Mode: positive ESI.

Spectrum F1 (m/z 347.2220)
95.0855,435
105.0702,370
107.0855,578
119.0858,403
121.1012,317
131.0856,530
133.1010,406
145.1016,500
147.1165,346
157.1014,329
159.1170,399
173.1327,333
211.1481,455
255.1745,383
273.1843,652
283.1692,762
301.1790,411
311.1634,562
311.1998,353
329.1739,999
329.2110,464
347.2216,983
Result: C21H31O4+; most likely C21H30O4 as [M+H]+. No structure assigned. A better scan would help confirm this. (p = 0.73). RT = 444 s.
Peak formulas, by exact mass: 347.2216 = C21H31O4+ (precursor); 329.2110 = C21H29O3+ loss of H2O; 311.1998 = C21H27O2+ loss of 2 H2O; 301.1790 = C19H25O3+ loss of C2H6O; 283.1692 = C19H23O2+ loss of C2H8O2; 273.1843 = C18H25O2+ loss of C3H6O2; 255.1745 = C18H23O+ loss of C3H8O3; 211.1481 = C16H19+; 173.1327 = C13H17+; 157.1014 = C12H13+; 147.1165 = C11H15+; 131.0856 = C10H11+; 119.0858 = C9H11+; 107.0855 = C8H11+; 105.0702 = C8H9+; 95.0855 = C7H11+

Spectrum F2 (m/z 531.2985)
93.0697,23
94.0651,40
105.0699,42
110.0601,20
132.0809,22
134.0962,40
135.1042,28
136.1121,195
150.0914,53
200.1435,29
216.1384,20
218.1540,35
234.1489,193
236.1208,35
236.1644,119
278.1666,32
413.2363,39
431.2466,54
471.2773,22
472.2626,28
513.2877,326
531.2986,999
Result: Neutral losses: H2O to 513.2877. Low-mass fragments fit 150.0914 C9H12NO+, 136.1121 C9H14N+, 134.0962 C9H12N+, 132.0809 C9H10N+, 110.0601 C6H8NO+, 105.0699 C8H9+, 94.0651 C6H8N+, 93.0697 C7H9+. Ranked ion formulas (unconfirmed): C30H44ClN2O4+ (score 0.15, explains 100%). RT = 440 s

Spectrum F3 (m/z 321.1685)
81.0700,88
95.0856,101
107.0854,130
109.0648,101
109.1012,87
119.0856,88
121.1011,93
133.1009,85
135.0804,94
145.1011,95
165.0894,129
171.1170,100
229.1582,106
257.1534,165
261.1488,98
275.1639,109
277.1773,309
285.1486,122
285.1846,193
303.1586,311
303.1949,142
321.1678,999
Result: C18H25O5+; most likely C18H24O5 as [M+H]+. No structure assigned. (p = 0.88). RT = 428 s.
Peak formulas, by exact mass: 321.1678 = C18H25O5+ (precursor); 303.1586 = C18H23O4+ loss of H2O; 285.1486 = C18H21O3+ loss of 2 H2O; 275.1639 = C17H23O3+ loss of CH2O2; 261.1488 = C16H21O3+ loss of C2H4O2; 257.1534 = C17H21O2+ loss of CH2O2 + H2O; 229.1582 = C16H21O+ loss of C2H4O4; 171.1170 = C13H15+; 135.0804 = C9H11O+; 119.0856 = C9H11+; 109.1012 = C8H13+; 109.0648 = C7H9O+; 107.0854 = C8H11+; 95.0856 = C7H11+; 81.0700 = C6H9+

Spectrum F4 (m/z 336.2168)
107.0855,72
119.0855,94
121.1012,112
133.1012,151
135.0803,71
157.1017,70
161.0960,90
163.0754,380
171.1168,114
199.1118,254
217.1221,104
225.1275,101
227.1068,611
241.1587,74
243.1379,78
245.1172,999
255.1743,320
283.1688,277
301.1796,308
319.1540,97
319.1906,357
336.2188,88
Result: C19H30NO4+; most likely C19H26O4 as [M+NH4]+. No structure assigned. (p = 0.98). RT = 439 s.
Peak formulas, by exact mass: 336.2188 = C19H30NO4+ (precursor); 319.1906 = C19H27O4+ loss of NH3; 301.1796 = C19H25O3+ loss of H2O + NH3; 283.1688 = C19H23O2+ loss of 2 H2O + NH3; 255.1743 = C18H23O+ loss of CH7NO3; 243.1379 = C16H19O2+ loss of C3H11NO2; 241.1587 = C17H21O+ loss of C2H9NO3; 225.1275 = C16H17O+; 217.1221 = C14H17O2+; 171.1168 = C13H15+; 163.0754 = C10H11O2+; 161.0960 = C11H13O+; 157.1017 = C12H13+; 135.0803 = C9H11O+; 119.0855 = C9H11+; 107.0855 = C8H11+

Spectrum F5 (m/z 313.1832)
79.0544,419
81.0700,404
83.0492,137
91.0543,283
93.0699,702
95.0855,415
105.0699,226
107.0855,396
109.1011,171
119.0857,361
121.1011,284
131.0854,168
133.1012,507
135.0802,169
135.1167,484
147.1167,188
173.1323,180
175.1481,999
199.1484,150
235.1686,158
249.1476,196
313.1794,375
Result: C17H29O3S+; most likely C17H28O3S as [M+H]+. No structure assigned. (p = 0.75). RT = 458 s.
Peak formulas, by exact mass: 249.1476 = C15H21O3+ loss of C2H8S; 235.1686 = C15H23O2+ loss of C2H6OS; 199.1484 = C15H19+; 175.1481 = C13H19+; 173.1323 = C13H17+; 147.1167 = C11H15+; 135.1167 = C10H15+; 135.0802 = C9H11O+; 131.0854 = C10H11+; 119.0857 = C9H11+; 109.1011 = C8H13+; 107.0855 = C8H11+; 105.0699 = C8H9+; 95.0855 = C7H11+; 93.0699 = C7H9+; 91.0543 = C7H7+; 83.0492 = C5H7O+; 81.0700 = C6H9+; 79.0544 = C6H7+

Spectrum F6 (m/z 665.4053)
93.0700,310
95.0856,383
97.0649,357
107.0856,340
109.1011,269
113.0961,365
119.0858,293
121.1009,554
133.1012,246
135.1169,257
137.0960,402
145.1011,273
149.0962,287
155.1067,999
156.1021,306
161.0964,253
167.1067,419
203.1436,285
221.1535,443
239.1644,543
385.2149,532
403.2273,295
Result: Tentative composition C40H57O8+. (p = 0.64). RT = 438 s.
Peak formulas, by exact mass: 403.2273 = C27H31O3+; 385.2149 = C27H29O2+; 239.1644 = C14H23O3+; 221.1535 = C14H21O2+; 203.1436 = C14H19O+; 167.1067 = C10H15O2+; 161.0964 = C11H13O+; 155.1067 = C9H15O2+; 149.0962 = C10H13O+; 137.0960 = C9H13O+; 135.1169 = C10H15+; 119.0858 = C9H11+; 113.0961 = C7H13O+; 109.1011 = C8H13+; 107.0856 = C8H11+; 97.0649 = C6H9O+; 95.0856 = C7H11+; 93.0700 = C7H9+

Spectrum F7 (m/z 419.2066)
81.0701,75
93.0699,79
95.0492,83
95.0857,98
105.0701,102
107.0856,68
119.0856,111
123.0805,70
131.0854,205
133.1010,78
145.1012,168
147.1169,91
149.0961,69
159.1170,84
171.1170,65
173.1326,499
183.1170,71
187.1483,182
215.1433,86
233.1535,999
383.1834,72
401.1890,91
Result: C23H31O7+; most likely C23H30O7 as [M+H]+. No structure assigned. (p = 0.73). RT = 434 s.
Peak formulas, by exact mass: 233.1535 = C15H21O2+; 215.1433 = C15H19O+; 187.1483 = C14H19+; 183.1170 = C14H15+; 173.1326 = C13H17+; 171.1170 = C13H15+; 149.0961 = C10H13O+; 147.1169 = C11H15+; 131.0854 = C10H11+; 123.0805 = C8H11O+; 119.0856 = C9H11+; 107.0856 = C8H11+; 105.0701 = C8H9+; 95.0857 = C7H11+; 95.0492 = C6H7O+; 93.0699 = C7H9+; 81.0701 = C6H9+

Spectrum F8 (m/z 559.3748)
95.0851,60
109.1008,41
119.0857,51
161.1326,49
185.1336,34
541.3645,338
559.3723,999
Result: Tentative composition C32H51N2O6+. (p = 0.65). RT = 480 s.
Structure candidates for C32H50N2O6 [M+H]+, most likely first: CC1CCC2(OC1)OC1CC3C4CCC5CC(NC(=O)CC(=O)NCCO)CCC5(C)C4CC(=O)C3(C)C1C2C 22%; CC(=O)OC1CC2(C)C(N)(CC(O)C3C4(C)CCC(O)C(N)C4CCC32C)C1=C(C(=O)O)C1CCC(=C(C)C)C1 4%; other 74%
Peak formulas, by exact mass: 559.3723 = C32H51N2O6+ (precursor); 541.3645 = C32H49N2O5+ loss of H2O; 161.1326 = C12H17+; 119.0857 = C9H11+; 109.1008 = C8H13+; 95.0851 = C7H11+

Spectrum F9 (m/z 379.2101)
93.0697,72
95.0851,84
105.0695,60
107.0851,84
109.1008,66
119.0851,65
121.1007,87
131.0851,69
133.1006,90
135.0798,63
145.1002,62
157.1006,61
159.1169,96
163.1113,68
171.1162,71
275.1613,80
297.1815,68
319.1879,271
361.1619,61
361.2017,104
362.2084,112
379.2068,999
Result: Neutral losses: C2H4O2 to 319.1879. Low-mass fragments fit 171.1162 C13H15+, 157.1006 C12H13+, 131.0851 C10H11+, 119.0851 C9H11+, 109.1008 C8H13+, 107.0851 C8H11+, 105.0695 C8H9+, 95.0851 C7H11+, 93.0697 C7H9+. RT = 455 s

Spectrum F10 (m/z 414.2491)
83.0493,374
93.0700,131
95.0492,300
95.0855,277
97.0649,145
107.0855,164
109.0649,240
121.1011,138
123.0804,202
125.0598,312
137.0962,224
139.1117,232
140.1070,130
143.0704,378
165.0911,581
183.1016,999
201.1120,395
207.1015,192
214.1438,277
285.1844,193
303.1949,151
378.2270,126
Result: C21H36NO7+; most likely C21H35NO7 as [M+H]+. No structure assigned. (p = 0.90). RT = 449 s.
Peak formulas, by exact mass: 378.2270 = C21H32NO5+ loss of 2 H2O; 303.1949 = C19H27O3+; 285.1844 = C19H25O2+; 214.1438 = C11H20NO3+; 207.1015 = C12H15O3+; 201.1120 = C10H17O4+; 183.1016 = C10H15O3+; 165.0911 = C10H13O2+; 143.0704 = C7H11O3+; 140.1070 = C8H14NO+; 139.1117 = C9H15O+; 137.0962 = C9H13O+; 125.0598 = C7H9O2+; 123.0804 = C8H11O+; 109.0649 = C7H9O+; 107.0855 = C8H11+; 97.0649 = C6H9O+; 95.0855 = C7H11+; 95.0492 = C6H7O+; 93.0700 = C7H9+; 83.0493 = C5H7O+

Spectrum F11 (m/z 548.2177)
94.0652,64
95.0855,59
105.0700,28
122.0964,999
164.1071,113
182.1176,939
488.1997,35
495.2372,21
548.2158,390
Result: Low-mass fragments fit 164.1071 C10H14NO+, 122.0964 C8H12N+, 95.0855 C7H11+, 94.0652 C6H8N+. Ranked ion formulas (unconfirmed): C33H30N3O5+ (score 0.22, explains 86%). RT = 471 s

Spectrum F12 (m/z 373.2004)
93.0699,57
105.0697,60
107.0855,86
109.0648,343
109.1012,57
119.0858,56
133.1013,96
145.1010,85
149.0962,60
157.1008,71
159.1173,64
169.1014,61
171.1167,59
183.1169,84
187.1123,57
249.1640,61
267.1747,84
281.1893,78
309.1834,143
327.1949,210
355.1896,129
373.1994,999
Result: C22H29O5+; most likely C22H28O5 as [M+H]+. No structure assigned. (p = 0.84). RT = 463 s.
Peak formulas, by exact mass: 373.1994 = C22H29O5+ (precursor); 355.1896 = C22H27O4+ loss of H2O; 327.1949 = C21H27O3+ loss of CH2O2; 281.1893 = C20H25O+ loss of C2H4O4; 267.1747 = C19H23O+; 249.1640 = C19H21+; 187.1123 = C13H15O+; 183.1169 = C14H15+; 171.1167 = C13H15+; 169.1014 = C13H13+; 157.1008 = C12H13+; 149.0962 = C10H13O+; 119.0858 = C9H11+; 109.1012 = C8H13+; 109.0648 = C7H9O+; 107.0855 = C8H11+; 105.0697 = C8H9+; 93.0699 = C7H9+

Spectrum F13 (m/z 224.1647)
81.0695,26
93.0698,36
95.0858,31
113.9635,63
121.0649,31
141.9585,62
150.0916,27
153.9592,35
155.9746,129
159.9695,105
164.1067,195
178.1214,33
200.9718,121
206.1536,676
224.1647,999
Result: C13H22NO2+; most likely C13H21NO2 as [M+H]+. No structure assigned. (p = 0.84). RT = 482 s.
Peak formulas, by exact mass: 224.1647 = C13H22NO2+ (precursor); 206.1536 = C13H20NO+ loss of H2O; 164.1067 = C10H14NO+ loss of C3H8O; 121.0649 = C8H9O+; 95.0858 = C7H11+; 93.0698 = C7H9+

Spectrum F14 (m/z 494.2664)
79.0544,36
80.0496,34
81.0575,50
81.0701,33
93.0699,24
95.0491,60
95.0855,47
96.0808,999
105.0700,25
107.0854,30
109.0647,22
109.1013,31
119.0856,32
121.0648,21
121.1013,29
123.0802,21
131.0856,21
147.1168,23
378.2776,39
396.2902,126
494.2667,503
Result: Neutral losses: H3PO4 to 396.2902. Low-mass fragments fit 96.0808 C6H10N+, 95.0491 C6H7O+. Ranked ion formulas (unconfirmed): C26H41NO6P+ (score 0.48, explains 100%). RT = 464 s

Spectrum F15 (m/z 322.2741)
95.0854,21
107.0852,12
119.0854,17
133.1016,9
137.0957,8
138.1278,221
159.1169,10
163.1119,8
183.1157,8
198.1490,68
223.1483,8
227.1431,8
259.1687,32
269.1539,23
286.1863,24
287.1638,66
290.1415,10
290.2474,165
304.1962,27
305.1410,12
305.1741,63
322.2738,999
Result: C20H36NO2+; most likely C20H35NO2 as [M+H]+. No structure assigned. (p = 0.85). RT = 472 s.
Peak formulas, by exact mass: 322.2738 = C20H36NO2+ (precursor); 290.2474 = C19H32NO+ loss of CH4O; 198.1490 = C11H20NO2+; 138.1278 = C9H16N+; 119.0854 = C9H11+; 107.0852 = C8H11+; 95.0854 = C7H11+

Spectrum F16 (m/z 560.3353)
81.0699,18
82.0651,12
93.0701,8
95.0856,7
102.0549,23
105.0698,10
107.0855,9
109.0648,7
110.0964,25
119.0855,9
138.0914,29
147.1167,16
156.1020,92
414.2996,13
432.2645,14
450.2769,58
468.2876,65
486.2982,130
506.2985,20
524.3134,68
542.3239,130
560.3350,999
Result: Neutral losses: H2O to 542.3239, 2 H2O to 524.3134. Ranked ion formulas (unconfirmed): C28H51NO8P+ (score 0.77, explains 100%); C33H47NNaO5+ (score 0.14, explains 100%). If right, neutral C28H50NO8P, [M+H]+. If C28H51NO8P+: fragment formulas: 542.3239 C28H49NO7P+, 524.3134 C28H47NO6P+, 486.2982 C25H45NO6P+, 468.2876 C25H43NO5P+, 450.2769 C25H41NO4P+, 432.2645 C25H39NO3P+, 156.1020 C8H14NO2+, 147.1167 C11H15+, 138.0914 C8H12NO+, 119.0855 C9H11+, 110.0964 C7H12N+, 109.0648 C7H9O+, 107.0855 C8H11+, 105.0698 C8H9+, 102.0549 C4H8NO2+, 95.0856 C7H11+, 93.0701 C7H9+, 82.0651 C5H8N+, 81.0699 C6H9+. RT = 467 s

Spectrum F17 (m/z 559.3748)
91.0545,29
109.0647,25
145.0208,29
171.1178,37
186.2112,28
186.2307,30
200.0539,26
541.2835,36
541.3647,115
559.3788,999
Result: Neutral losses: H2O to 541.3647. Low-mass fragments fit 109.0647 C7H9O+, 91.0545 C7H7+. Commonly read as 91.0545 (benzyl or tropylium), though other structures fit. RT = 502 s

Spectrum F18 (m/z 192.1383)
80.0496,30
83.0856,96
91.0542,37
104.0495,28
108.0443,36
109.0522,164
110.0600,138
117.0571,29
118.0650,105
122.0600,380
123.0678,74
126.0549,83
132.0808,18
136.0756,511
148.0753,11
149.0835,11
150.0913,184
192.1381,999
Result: C12H18NO+; most likely C12H17NO as [M+H]+. No structure assigned. (p = 0.88). RT = 491 s.
Peak formulas, by exact mass: 192.1381 = C12H18NO+ (precursor); 150.0913 = C9H12NO+ loss of C3H6; 136.0756 = C8H10NO+ loss of C4H8; 123.0678 = C7H9NO+•; 122.0600 = C7H8NO+ loss of C5H10; 118.0650 = C8H8N+ loss of C4H10O; 110.0600 = C6H8NO+ loss of C6H10; 109.0522 = C6H7NO+•; 108.0443 = C6H6NO+ loss of C6H12; 104.0495 = C7H6N+ loss of C5H12O; 91.0542 = C7H7+; 83.0856 = C6H11+; 80.0496 = C5H6N+

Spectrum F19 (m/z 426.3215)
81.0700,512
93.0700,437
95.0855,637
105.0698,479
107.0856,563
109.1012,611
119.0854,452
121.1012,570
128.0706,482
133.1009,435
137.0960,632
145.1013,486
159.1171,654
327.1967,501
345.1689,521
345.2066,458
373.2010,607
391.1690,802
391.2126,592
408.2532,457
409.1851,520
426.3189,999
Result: Tentative composition C24H44NO5+. (p = 0.85). RT = 430 s.
Peak formulas, by exact mass: 426.3189 = C24H44NO5+ (precursor); 137.0960 = C9H13O+; 128.0706 = C6H10NO2+; 119.0854 = C9H11+; 109.1012 = C8H13+; 107.0856 = C8H11+; 105.0698 = C8H9+; 95.0855 = C7H11+; 93.0700 = C7H9+; 81.0700 = C6H9+

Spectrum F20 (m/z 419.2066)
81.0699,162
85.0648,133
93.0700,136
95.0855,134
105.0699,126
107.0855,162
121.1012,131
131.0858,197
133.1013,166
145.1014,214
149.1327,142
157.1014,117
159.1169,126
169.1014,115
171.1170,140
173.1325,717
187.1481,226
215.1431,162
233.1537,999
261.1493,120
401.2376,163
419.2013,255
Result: C23H31O7+; most likely C23H30O7 as [M+H]+. No structure assigned. (p = 0.72). RT = 468 s.
Peak formulas, by exact mass: 261.1493 = C16H21O3+; 233.1537 = C15H21O2+; 215.1431 = C15H19O+; 187.1481 = C14H19+; 173.1325 = C13H17+; 171.1170 = C13H15+; 169.1014 = C13H13+; 157.1014 = C12H13+; 149.1327 = C11H17+; 131.0858 = C10H11+; 107.0855 = C8H11+; 105.0699 = C8H9+; 95.0855 = C7H11+; 93.0700 = C7H9+; 85.0648 = C5H9O+; 81.0699 = C6H9+

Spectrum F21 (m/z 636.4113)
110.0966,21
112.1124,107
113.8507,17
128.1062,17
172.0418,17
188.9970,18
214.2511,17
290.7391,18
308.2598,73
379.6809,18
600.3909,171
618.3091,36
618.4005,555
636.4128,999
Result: Neutral losses: H2O to 618.4005, 2 H2O to 600.3909. Low-mass fragments fit 112.1124 C7H14N+. RT = 444 s

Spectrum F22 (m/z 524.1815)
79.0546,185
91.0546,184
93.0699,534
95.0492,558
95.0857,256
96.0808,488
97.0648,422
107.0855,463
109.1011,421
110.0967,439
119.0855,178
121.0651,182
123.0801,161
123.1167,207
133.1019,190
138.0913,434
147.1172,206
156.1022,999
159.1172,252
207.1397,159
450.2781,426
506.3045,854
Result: Low-mass fragments fit 156.1022 C8H14NO2+, 147.1172 C11H15+, 138.0913 C8H12NO+, 123.1167 C9H15+, 121.0651 C8H9O+, 119.0855 C9H11+, 110.0967 C7H12N+, 109.1011 C8H13+, 107.0855 C8H11+, 97.0648 C6H9O+, 96.0808 C6H10N+, 95.0857 C7H11+, 95.0492 C6H7O+, 93.0699 C7H9+, 91.0546 C7H7+, 79.0546 C6H7+. Commonly read as 91.0546 (benzyl or tropylium), though other structures fit. RT = 501 s

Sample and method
Source given for the study: environmental samples
Acquired on: Q Exactive
Material: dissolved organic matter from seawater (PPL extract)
Extract: solid phase extraction (PPL), methanol
Method: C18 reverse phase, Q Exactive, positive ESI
Title: Lab ETNP 2017 and 2018
